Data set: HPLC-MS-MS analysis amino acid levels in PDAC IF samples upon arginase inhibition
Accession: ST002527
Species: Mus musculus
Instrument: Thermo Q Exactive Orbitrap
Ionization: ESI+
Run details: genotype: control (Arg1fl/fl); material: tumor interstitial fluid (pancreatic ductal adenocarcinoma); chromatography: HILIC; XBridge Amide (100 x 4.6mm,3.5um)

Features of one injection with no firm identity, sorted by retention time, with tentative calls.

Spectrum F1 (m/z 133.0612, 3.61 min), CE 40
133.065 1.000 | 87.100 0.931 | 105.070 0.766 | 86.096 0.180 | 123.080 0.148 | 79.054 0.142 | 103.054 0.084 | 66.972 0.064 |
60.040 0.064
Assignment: By mass alone: 79.054 C6H7+.

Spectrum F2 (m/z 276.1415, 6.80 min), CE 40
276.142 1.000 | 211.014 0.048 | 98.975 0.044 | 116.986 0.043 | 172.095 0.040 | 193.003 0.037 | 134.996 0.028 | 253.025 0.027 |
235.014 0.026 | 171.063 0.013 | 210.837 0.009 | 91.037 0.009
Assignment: Ion formula probably C10H23NNaO6+. This scan alone may not settle the call.

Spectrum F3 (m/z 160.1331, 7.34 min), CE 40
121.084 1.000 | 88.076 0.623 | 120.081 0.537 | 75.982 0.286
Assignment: Composition C8H18NO2+; not identified further. Some main peaks are unassigned, so the spectrum may be mixed.

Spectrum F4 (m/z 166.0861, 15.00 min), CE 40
120.081 1.000 = C8H10N+ | 124.087 0.335 | 166.086 0.090 = C9H12NO2+ precursor | 148.076 0.088 = C9H10NO+ | 103.054 0.066 = C8H7+ | 109.076 0.039 | 113.874 0.031 | 75.062 0.031
Assignment: [M+H]+ of C9H11NO2; a weak lead is Phenylalanine, NC(Cc1ccccc1)C(=O)O or something close to it. Confidence 0.70.
Candidates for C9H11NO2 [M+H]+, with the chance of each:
Phenylalanine, NC(Cc1ccccc1)C(=O)O 44%
something else 56%
